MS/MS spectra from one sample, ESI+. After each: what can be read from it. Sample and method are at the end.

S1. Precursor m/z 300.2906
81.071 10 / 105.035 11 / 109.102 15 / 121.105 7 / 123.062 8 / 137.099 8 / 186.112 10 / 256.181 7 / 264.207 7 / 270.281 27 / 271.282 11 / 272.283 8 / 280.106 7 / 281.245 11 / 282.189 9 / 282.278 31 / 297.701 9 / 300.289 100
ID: Ion formula C18H38NO2+; adduct and structure open. tR 5.0 min.

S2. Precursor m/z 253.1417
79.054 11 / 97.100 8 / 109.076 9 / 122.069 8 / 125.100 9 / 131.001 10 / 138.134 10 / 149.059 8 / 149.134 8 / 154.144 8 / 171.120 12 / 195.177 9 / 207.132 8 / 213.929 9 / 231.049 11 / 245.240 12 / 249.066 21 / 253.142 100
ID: Tentative composition C12H22NaO4+. A better scan would help confirm this. tR 5.0 min.

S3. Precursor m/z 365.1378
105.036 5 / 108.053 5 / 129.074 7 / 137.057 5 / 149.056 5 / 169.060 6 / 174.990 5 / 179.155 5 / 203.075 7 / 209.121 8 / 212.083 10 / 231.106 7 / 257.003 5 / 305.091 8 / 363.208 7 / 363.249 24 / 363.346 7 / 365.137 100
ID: Tentative composition C20H22NaO5+. A better scan would help confirm this. tR 5.0 min.

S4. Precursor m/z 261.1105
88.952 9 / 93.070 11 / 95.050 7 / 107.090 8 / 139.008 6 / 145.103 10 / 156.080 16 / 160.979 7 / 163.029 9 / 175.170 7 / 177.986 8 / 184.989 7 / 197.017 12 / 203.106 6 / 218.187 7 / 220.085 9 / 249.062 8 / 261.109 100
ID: Tentative composition C13H18NaO4+. A better scan would help confirm this. tR 5.0 min.

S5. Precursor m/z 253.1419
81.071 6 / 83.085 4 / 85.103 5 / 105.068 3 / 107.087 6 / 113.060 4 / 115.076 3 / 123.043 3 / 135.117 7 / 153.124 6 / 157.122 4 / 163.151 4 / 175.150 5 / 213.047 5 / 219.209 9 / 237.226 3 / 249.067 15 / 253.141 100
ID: Tentative composition C12H22NaO4+. A better scan would help confirm this. tR 5.0 min.

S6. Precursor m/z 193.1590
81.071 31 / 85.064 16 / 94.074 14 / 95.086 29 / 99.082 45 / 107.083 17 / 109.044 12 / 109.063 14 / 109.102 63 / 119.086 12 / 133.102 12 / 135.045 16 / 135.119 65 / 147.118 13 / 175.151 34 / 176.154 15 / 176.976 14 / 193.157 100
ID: Neutral losses: C2H6O to 147.118. Low-mass fragments fit 119.086 C9H11+, 95.086 C7H11+. No formula scored well. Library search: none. tR 5.1 min.

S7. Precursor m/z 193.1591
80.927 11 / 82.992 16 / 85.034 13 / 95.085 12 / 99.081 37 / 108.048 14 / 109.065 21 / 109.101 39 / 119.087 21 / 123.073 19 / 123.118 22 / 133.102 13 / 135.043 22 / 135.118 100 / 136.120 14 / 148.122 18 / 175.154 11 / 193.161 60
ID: Low-mass fragments fit 135.118 C10H15+, 133.102 C10H13+, 109.101 C8H13+, 109.065 C7H9O+, 99.081 C6H11O+, 95.085 C7H11+. Tentative formulas, best first: C13H21O+ 0.48. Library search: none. tR 5.1 min.

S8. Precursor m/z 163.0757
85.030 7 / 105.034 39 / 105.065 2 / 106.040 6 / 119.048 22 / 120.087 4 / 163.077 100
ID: Likely formula C10H10O2 ([M+H]+, ion C10H11O2+). Estimated probability 0.90. tR 5.1 min.
Ranked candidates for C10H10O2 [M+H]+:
  1-(7-methoxycyclohepta-1,3,4,6-tetraen-1-yl)ethanone, COC1=CC=C=CC=C1C(C)=O, p=42%
  Benzoylacetone, CC(=O)CC(=O)c1ccccc1, p=14%
  2-(2-phenylethynoxy)ethanol, OCCOC#Cc1ccccc1, p=6%
  Allyl benzoate, C=CCOC(=O)c1ccccc1, p=6%
  not listed, p=32%
Assigned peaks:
  163.077: precursor
  105.034: C7H5O+

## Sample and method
Organism or sample type: Homo sapiens
Mass spectrometer: maXis
Recent antibiotic use: <1 week
Extract: ethanol extraction
Material: stool
Title: CMI - UVA Fecal Metabolomics 10.11.2018
